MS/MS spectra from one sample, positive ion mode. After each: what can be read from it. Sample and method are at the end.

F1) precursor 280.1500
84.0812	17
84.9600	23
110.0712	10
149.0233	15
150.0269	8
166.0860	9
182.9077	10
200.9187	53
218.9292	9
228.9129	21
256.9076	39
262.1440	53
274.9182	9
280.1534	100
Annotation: Likely inorganic or metal-containing ion. A better scan would help confirm this. RT 165 s.

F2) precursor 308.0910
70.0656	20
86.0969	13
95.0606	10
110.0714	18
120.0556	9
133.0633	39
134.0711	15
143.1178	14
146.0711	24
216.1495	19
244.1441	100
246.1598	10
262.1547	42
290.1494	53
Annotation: Fragments with one fitting formula: 95.0606 C5H7N2+, 86.0969 C5H12N+, 70.0656 C4H8N+. RT 165 s.

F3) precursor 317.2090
70.0656	16	C4H8N+
84.0812	50	C5H10N+
86.0968	62	C5H12N+
88.0398	20	C3H6NO2+
93.0703	15	C7H9+
97.0287	20	C5H5O2+
110.0714	44
174.1123	16	C8H16NO3+
194.1176	40
212.1281	56	C11H18NO3+
230.1380	21	C11H20NO4+
240.1227	14	C12H18NO4+
258.1326	100	C12H20NO5+
293.8599	14
Annotation: C15H29N2O5+; most likely C15H28N2O5 as [M+H]+. No structure assigned. Likely class: Carboxylic acids and derivatives. A better scan would help confirm this. RT 165 s.
Possible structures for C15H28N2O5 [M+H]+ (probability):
- 9-[[(5S)-5-amino-5-carboxypentyl]amino]-9-oxononanoic acid, NC(CCCCNC(=O)CCCCCCCC(=O)O)C(=O)O: 0.28
- 9-[[(1S)-5-amino-1-carboxypentyl]amino]-9-oxononanoic acid, NCCCCC(NC(=O)CCCCCCCC(=O)O)C(=O)O (in silico): 0.10
- none of these: 0.62

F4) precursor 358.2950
67.0549	23	C5H7+
70.0657	32	C4H8N+
84.0447	21	C4H6NO+
84.0813	11	C5H10N+
86.0971	11	C5H12N+
116.0704	14	C5H10NO2+
133.0971	12
137.0959	27	C9H13O+
140.0684	12
180.0994	11
220.1331	13
230.1389	33	C11H20NO4+
270.1306	100
340.1371	11
Annotation: Tentative composition C20H40NO4+. A better scan would help confirm this. RT 166 s.

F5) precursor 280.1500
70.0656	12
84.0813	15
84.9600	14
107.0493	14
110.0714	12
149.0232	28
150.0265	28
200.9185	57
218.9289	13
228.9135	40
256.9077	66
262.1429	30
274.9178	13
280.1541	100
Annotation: Likely inorganic or metal-containing ion. A better scan would help confirm this. RT 166 s.

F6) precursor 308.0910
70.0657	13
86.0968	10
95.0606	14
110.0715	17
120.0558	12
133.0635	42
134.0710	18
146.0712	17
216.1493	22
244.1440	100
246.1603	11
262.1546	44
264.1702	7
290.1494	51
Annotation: Fragments with one fitting formula: 95.0606 C5H7N2+, 86.0968 C5H12N+, 70.0657 C4H8N+. RT 167 s.

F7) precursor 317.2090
67.0548	17	C5H7+
70.0657	23	C4H8N+
84.0813	44	C5H10N+
86.0966	66	C5H12N+
88.0395	20	C3H6NO2+
91.0544	16	C7H7+
97.0287	44	C5H5O2+
110.0713	45
194.1178	27
212.1277	24	C11H18NO3+
230.1404	36	C11H20NO4+
258.1326	100	C12H20NO5+
281.8596	51
293.8582	42
Annotation: C15H29N2O5+; most likely C15H28N2O5 as [M+H]+. No structure assigned. Likely class: Carboxylic acids and derivatives. A better scan would help confirm this. RT 167 s.
Possible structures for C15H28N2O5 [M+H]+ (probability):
- 9-[[(5S)-5-amino-5-carboxypentyl]amino]-9-oxononanoic acid, NC(CCCCNC(=O)CCCCCCCC(=O)O)C(=O)O: 0.28
- 9-[[(1S)-5-amino-1-carboxypentyl]amino]-9-oxononanoic acid, NCCCCC(NC(=O)CCCCCCCC(=O)O)C(=O)O (in silico): 0.10
- none of these: 0.62

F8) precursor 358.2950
67.0548	27	C5H7+
84.0447	29	C4H6NO+
86.0966	34	C5H12N+
91.0543	11	C7H7+
110.0714	11
119.0856	12	C9H11+
137.0961	36	C9H13O+
166.1219	12	C10H16NO+
180.0992	20
184.1326	18	C10H18NO2+
220.1324	25
230.1386	29	C11H20NO4+
252.1195	21
270.1306	100
Annotation: Tentative composition C20H40NO4+. RT 167 s.

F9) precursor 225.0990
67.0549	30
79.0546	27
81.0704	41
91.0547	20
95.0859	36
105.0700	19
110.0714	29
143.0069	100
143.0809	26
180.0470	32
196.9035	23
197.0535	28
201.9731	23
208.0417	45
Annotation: Fragments with one fitting formula: 105.0700 C8H9+, 95.0859 C7H11+, 91.0547 C7H7+, 81.0704 C6H9+, 79.0546 C6H7+, 67.0549 C5H7+. RT 168 s.

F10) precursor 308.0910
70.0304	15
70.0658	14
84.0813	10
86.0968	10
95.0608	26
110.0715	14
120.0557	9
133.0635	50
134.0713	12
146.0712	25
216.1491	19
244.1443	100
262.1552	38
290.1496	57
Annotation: Fragments with one fitting formula: 95.0608 C5H7N2+, 86.0968 C5H12N+, 84.0813 C5H10N+, 70.0658 C4H8N+. RT 168 s.

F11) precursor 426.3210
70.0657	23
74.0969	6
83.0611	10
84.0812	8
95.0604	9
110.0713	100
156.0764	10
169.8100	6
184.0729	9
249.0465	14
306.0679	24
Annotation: Fragments with one fitting formula: 84.0812 C5H10N+, 83.0611 C4H7N2+, 74.0969 C4H12N+, 70.0657 C4H8N+. RT 168 s.

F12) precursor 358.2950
67.0549	35	C5H7+
70.0657	30	C4H8N+
84.0448	33	C4H6NO+
89.0600	40
103.0394	46	C4H7O3+
109.1013	38	C8H13+
137.0962	76	C9H13O+
140.0683	35
166.1229	30	C10H16NO+
184.1333	34	C10H18NO2+
220.1321	43
230.1388	57	C11H20NO4+
270.1308	100
277.1547	34
Annotation: Tentative composition C20H40NO4+. RT 168 s.

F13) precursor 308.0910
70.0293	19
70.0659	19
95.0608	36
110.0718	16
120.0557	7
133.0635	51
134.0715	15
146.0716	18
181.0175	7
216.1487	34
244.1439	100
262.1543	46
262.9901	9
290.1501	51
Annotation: Fragments with one fitting formula: 95.0608 C5H7N2+, 70.0659 C4H8N+, 70.0293 C3H4NO+. RT 169 s.

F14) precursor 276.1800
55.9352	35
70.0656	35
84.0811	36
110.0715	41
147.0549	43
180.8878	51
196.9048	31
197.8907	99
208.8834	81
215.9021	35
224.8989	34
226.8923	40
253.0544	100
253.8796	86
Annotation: The ion is C13H26NO5+. A better scan would help confirm this. RT 170 s.

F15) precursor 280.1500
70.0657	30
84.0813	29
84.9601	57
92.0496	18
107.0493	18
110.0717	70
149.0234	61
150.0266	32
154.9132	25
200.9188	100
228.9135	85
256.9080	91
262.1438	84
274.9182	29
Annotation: Likely inorganic or metal-containing ion. A better scan would help confirm this. RT 170 s.

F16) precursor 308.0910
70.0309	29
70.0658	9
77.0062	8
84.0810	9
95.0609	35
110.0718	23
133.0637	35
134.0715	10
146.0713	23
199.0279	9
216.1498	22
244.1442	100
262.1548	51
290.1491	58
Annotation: Fragments with one fitting formula: 95.0609 C5H7N2+, 84.0810 C5H10N+, 70.0658 C4H8N+. RT 171 s.

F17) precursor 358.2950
67.0549	61	C5H7+
84.0448	63	C4H6NO+
91.0546	25	C7H7+
109.1014	31	C8H13+
119.0854	33	C9H11+
137.0960	100	C9H13O+
166.1228	41	C10H16NO+
184.1328	46	C10H18NO2+
220.1329	62
230.1382	42	C11H20NO4+
238.1442	27
256.1539	23
277.1541	36
305.1496	23
Annotation: Tentative composition C20H40NO4+. RT 171 s.

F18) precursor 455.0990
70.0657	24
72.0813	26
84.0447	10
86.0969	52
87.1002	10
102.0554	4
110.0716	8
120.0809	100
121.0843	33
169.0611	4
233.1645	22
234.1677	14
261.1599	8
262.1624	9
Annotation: Fragments with one fitting formula: 120.0809 C8H10N+, 86.0969 C5H12N+, 84.0447 C4H6NO+, 72.0813 C4H10N+, 70.0657 C4H8N+. RT 172 s.

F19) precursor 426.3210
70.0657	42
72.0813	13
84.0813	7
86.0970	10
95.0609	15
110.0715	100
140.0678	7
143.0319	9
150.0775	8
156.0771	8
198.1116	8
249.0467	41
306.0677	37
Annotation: Fragments with one fitting formula: 95.0609 C5H7N2+, 86.0970 C5H12N+, 84.0813 C5H10N+, 72.0813 C4H10N+, 70.0657 C4H8N+. RT 172 s.

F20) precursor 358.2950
67.0548	54	C5H7+
70.0656	32	C4H8N+
84.0448	66	C4H6NO+
109.1014	44	C8H13+
119.0855	31	C9H11+
137.0959	100	C9H13O+
154.1221	22	C9H16NO+
166.1224	34	C10H16NO+
184.1330	39	C10H18NO2+
220.1327	68
230.1383	50	C11H20NO4+
277.1543	47
305.1481	33
323.1602	28
Annotation: Tentative composition C20H40NO4+. RT 172 s.

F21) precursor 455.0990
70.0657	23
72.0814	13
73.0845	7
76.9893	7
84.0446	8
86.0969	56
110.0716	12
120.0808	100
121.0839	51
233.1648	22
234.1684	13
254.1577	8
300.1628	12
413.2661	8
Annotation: Fragments with one fitting formula: 86.0969 C5H12N+, 84.0446 C4H6NO+, 72.0814 C4H10N+, 70.0657 C4H8N+. RT 173 s.

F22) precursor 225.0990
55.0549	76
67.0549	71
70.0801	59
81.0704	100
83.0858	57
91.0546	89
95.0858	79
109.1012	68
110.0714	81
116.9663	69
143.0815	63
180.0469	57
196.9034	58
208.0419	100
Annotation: Fragments with one fitting formula: 109.1012 C8H13+, 95.0858 C7H11+, 91.0546 C7H7+, 83.0858 C6H11+, 81.0704 C6H9+, 67.0549 C5H7+, 55.0549 C4H7+. RT 173 s.

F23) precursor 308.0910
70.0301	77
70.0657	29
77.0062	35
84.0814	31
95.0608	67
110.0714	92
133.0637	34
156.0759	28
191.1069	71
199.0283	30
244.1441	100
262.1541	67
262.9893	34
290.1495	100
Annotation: Fragments with one fitting formula: 95.0608 C5H7N2+, 84.0814 C5H10N+, 70.0657 C4H8N+, 70.0301 C3H4NO+. RT 173 s.

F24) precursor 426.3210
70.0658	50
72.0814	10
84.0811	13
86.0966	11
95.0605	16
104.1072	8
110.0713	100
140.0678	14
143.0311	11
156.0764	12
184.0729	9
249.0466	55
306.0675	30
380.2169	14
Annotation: Fragments with one fitting formula: 104.1072 C5H14NO+, 95.0605 C5H7N2+, 86.0966 C5H12N+, 84.0811 C5H10N+, 72.0814 C4H10N+, 70.0658 C4H8N+. RT 173 s.

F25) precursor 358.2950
67.0549	78	C5H7+
70.0657	48	C4H8N+
84.0448	73	C4H6NO+
84.0813	28	C5H10N+
86.0967	29	C5H12N+
91.0546	26	C7H7+
109.1011	48	C8H13+
114.0663	30
119.0855	53	C9H11+
137.0959	100	C9H13O+
184.1331	67	C10H18NO2+
220.1333	69
230.1380	58	C11H20NO4+
277.1541	30
Annotation: Tentative composition C20H40NO4+. RT 174 s.

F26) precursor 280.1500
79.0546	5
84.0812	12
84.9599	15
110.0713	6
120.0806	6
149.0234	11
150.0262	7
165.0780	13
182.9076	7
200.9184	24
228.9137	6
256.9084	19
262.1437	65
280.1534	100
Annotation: Likely inorganic or metal-containing ion. A better scan would help confirm this. RT 174 s.

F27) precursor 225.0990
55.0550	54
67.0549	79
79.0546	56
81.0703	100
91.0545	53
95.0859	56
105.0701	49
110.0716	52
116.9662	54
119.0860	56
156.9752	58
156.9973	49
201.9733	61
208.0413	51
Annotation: Fragments with one fitting formula: 119.0860 C9H11+, 105.0701 C8H9+, 95.0859 C7H11+, 91.0545 C7H7+, 81.0703 C6H9+, 79.0546 C6H7+, 67.0549 C5H7+, 55.0550 C4H7+. RT 174 s.

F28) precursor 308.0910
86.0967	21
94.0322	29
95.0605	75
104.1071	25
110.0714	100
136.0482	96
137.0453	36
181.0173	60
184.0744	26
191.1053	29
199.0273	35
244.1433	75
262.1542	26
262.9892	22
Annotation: Fragments with one fitting formula: 104.1071 C5H14NO+, 95.0605 C5H7N2+, 86.0967 C5H12N+. RT 175 s.

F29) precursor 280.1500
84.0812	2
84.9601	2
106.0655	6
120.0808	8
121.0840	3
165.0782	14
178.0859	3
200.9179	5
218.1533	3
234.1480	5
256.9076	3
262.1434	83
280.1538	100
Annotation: Likely inorganic or metal-containing ion. A better scan would help confirm this. RT 175 s.

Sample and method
Species: Papio
Mass spectrometer: Q Exactive
Preparation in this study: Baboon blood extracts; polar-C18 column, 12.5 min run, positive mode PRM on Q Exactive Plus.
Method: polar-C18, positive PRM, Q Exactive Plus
Material: blood
Data set: Massive UTEP BB Pos PRM 04192019
